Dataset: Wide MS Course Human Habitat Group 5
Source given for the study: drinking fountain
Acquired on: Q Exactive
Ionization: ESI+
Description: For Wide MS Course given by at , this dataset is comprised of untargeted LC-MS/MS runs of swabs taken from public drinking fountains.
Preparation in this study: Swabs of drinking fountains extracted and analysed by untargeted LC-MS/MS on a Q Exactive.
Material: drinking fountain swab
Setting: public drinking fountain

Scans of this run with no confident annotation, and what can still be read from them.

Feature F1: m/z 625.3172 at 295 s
625.3182 999 C30H50NaO12+ (precursor)
437.2137 278 C21H34NaO8+ (C9H16O4 lost)
211.0938 253 C9H16NaO4+
227.1274 138 C12H19O4+
125.0961 105
438.2176 71
97.1015 63 C7H13+
189.1119 59 C9H17O4+
107.0857 28 C8H11+
212.0974 28
83.0860 21 C6H11+
93.0702 20 C7H9+
171.1017 20 C9H15O3+
109.1014 19 C8H13+
153.0907 18
95.0859 16 C7H11+
135.0804 16
81.0705 16 C6H9+
149.0959 16
228.1305 15
133.1011 15
415.2324 14 C21H35O8+
99.0446 14 C5H7O2+
123.0806 13
111.0806 13 C7H11O+
79.0547 13 C6H7+
109.0650 13 C7H9O+
121.1013 13
249.1098 12 C12H18NaO4+
95.0495 11 C6H7O+
83.0496 11
97.0651 11
439.2198 10
143.1069 10
119.0854 10
163.1121 9
-> Tentative composition C30H50NaO12+.

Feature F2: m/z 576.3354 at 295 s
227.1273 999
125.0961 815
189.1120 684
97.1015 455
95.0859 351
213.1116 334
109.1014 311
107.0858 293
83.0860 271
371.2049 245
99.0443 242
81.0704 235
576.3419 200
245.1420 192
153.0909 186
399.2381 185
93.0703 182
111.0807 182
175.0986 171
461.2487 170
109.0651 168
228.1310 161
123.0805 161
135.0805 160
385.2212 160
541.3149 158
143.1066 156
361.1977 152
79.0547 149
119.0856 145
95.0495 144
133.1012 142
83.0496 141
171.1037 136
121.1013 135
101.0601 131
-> Fragments with one fitting formula: 143.1066 C8H15O2+, 119.0856 C9H11+, 111.0807 C7H11O+, 109.1014 C8H13+, 109.0651 C7H9O+, 107.0858 C8H11+, 101.0601 C5H9O2+, 99.0443 C5H7O2+, 97.1015 C7H13+, 95.0859 C7H11+, 95.0495 C6H7O+, 93.0703 C7H9+, 83.0860 C6H11+, 83.0496 C5H7O+, 81.0704 C6H9+, 79.0547 C6H7+. Ranked ion formulas (unconfirmed): C28H50NO11+ 0.25; C32H50NO6S+ 0.10.

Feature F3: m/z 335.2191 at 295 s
335.2186 999 C18H32NaO4+ (precursor)
220.1363 42
294.2417 42
95.0858 41 C7H11+
318.2119 39
93.0702 39 C7H9+
107.0857 37 C8H11+
99.0807 34 C6H11O+
238.1432 31
81.0704 30 C6H9+
121.1012 30
123.0805 29
308.2217 29
109.0649 27 C7H9O+
125.0961 27
210.1486 27
133.1010 26
109.1014 26 C8H13+
119.0856 26 C9H11+
151.1116 25 C10H15O+ (C8H17NaO3 lost)
105.0701 24 C8H9+
209.1198 24
149.0961 22
147.1166 21 C11H15+ (C7H17NaO4 lost)
195.1023 20 C11H15O3+ (C7H17NaO lost)
317.2150 20
111.0806 19 C7H11O+
277.2199 19
99.0454 19
85.0652 19 C5H9O+
163.1115 18 C11H15O+ (C7H17NaO3 lost)
135.1167 18 C10H15+
164.1091 18
95.0495 17 C6H7O+
167.1064 17 C10H15O2+ (C8H17NaO2 lost)
97.0652 16 C6H9O+
-> Likely formula C18H32O4 ([M+Na]+, ion C18H32NaO4+). (p = 0.73)

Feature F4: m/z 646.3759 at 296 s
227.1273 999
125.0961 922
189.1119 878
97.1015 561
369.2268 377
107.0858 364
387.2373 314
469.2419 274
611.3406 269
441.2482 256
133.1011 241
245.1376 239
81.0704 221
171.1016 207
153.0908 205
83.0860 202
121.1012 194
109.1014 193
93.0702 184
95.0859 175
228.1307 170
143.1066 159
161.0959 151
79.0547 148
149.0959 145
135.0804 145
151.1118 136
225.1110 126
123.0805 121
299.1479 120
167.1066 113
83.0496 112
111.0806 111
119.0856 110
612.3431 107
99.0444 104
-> Losses from the precursor: H2O + NH3 to 611.3406. Fragments with one fitting formula: 171.1016 C9H15O3+, 151.1118 C10H15O+, 143.1066 C8H15O2+, 119.0856 C9H11+, 111.0806 C7H11O+, 109.1014 C8H13+, 107.0858 C8H11+, 99.0444 C5H7O2+, 97.1015 C7H13+, 95.0859 C7H11+, 93.0702 C7H9+, 83.0860 C6H11+, 83.0496 C5H7O+, 81.0704 C6H9+, 79.0547 C6H7+. Ranked ion formulas (unconfirmed): C32H56NO12+ 0.13; C36H56NO7S+ 0.08.

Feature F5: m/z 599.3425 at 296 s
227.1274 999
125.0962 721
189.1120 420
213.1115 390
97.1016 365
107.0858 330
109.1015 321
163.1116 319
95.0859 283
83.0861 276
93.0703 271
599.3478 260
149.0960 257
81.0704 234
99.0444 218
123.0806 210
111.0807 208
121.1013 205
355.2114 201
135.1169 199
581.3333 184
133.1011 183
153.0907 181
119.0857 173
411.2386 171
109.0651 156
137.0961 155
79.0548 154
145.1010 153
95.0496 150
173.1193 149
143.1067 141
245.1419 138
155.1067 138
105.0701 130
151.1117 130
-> Losses from the precursor: H2O to 581.3333. Ranked ion formulas (unconfirmed): C31H51O11+ 0.84. If right, neutral C31H50O11, [M+H]+. Assuming C31H51O11+: peaks explained: 581.3333 C31H49O10+, 411.2386 C22H35O7+, 355.2114 C19H31O6+, 227.1274 C12H19O4+, 213.1115 C11H17O4+, 189.1120 C9H17O4+, 163.1116 C11H15O+, 155.1067 C9H15O2+, 151.1117 C10H15O+, 145.1010 C11H13+, 143.1067 C8H15O2+, 137.0961 C9H13O+, 135.1169 C10H15+, 119.0857 C9H11+, 111.0807 C7H11O+, 109.1015 C8H13+, 109.0651 C7H9O+, 107.0858 C8H11+, 105.0701 C8H9+, 99.0444 C5H7O2+, 97.1016 C7H13+, 95.0859 C7H11+, 95.0496 C6H7O+, 93.0703 C7H9+, 83.0861 C6H11+, 81.0704 C6H9+, 79.0548 C6H7+.

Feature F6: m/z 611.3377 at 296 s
611.3400 999 C30H52NaO11+ (precursor)
125.0962 434
227.1272 370 C12H19O4+
107.0858 265 C8H11+
97.1015 230 C7H13+
95.0859 224 C7H11+
189.1144 216
109.1014 201 C8H13+
81.0704 188 C6H9+
93.0703 161 C7H9+
123.0806 148
423.2382 145 C23H35O7+ (C7H17NaO4 lost)
133.1012 143
153.0909 139
121.1012 135
99.0444 133 C5H7O2+
149.0962 132
111.0806 127 C7H11O+
163.1114 126 C11H15O+
109.0650 122 C7H9O+
119.0857 118 C9H11+
83.0860 117 C6H11+
151.1115 114 C10H15O+
95.0496 113 C6H7O+
79.0547 109 C6H7+
143.1066 104 C8H15O2+
97.0652 101 C6H9O+
211.0940 101 C9H16NaO4+
145.1010 98 C11H13+
135.0803 96
85.0652 95 C5H9O+
83.0497 95 C5H7O+
161.0958 92 C11H13O+
179.1064 91 C11H15O2+
91.0545 90 C7H7+
165.0906 90 C10H13O2+
-> Tentative composition C30H52NaO11+.

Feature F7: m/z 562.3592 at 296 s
125.0961 999
227.1273 767 C12H19O4+
189.1119 732 C9H17O4+
95.0859 687 C7H11+
527.3203 569 C28H47O9+ (H2O + NH3 lost)
385.2216 569 C20H33O7+ (C8H19NO3 lost)
97.1015 501 C7H13+
109.1014 416 C8H13+
83.0860 392 C6H11+
369.2263 392 C20H33O6+ (C8H19NO4 lost)
107.0858 306 C8H11+
355.2112 287 C19H31O6+
447.2753 287 C26H39O6+ (C2H13NO4 lost)
175.0967 271 C8H15O4+
213.1117 252 C11H17O4+
111.0807 250 C7H11O+
528.3242 234
245.1374 233 C12H21O5+
421.2557 220
505.3128 219
81.0704 212 C6H9+
357.2273 205 C19H33O6+
387.2372 193 C20H35O7+ (C8H17NO3 lost)
93.0703 188 C7H9+
143.1066 185 C8H15O2+
399.2371 180 C21H35O7+ (C7H17NO3 lost)
153.0908 175
363.2137 163
171.1026 159
123.0806 158
386.2250 151
159.1024 151 C8H15O3+
141.0908 141 C8H13O2+
135.0804 138
79.0547 135 C6H7+
99.0443 126 C5H7O2+
-> Tentative composition C28H52NO10+.

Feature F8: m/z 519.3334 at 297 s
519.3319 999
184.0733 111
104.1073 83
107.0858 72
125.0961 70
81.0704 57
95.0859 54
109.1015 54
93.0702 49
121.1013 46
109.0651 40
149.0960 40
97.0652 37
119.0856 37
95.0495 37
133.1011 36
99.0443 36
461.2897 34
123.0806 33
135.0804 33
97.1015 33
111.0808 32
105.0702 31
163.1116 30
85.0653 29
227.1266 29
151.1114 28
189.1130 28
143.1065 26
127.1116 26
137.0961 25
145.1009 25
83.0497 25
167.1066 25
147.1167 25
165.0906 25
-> Fragments with one fitting formula: 147.1167 C11H15+, 145.1009 C11H13+, 137.0961 C9H13O+, 119.0856 C9H11+, 111.0808 C7H11O+, 109.1015 C8H13+, 109.0651 C7H9O+, 107.0858 C8H11+, 105.0702 C8H9+, 104.1073 C5H14NO+, 99.0443 C5H7O2+, 97.1015 C7H13+, 97.0652 C6H9O+, 95.0859 C7H11+, 95.0495 C6H7O+, 93.0702 C7H9+, 85.0653 C5H9O+, 83.0497 C5H7O+, 81.0704 C6H9+. Commonly read as 104.1073 (choline), though other structures fit.
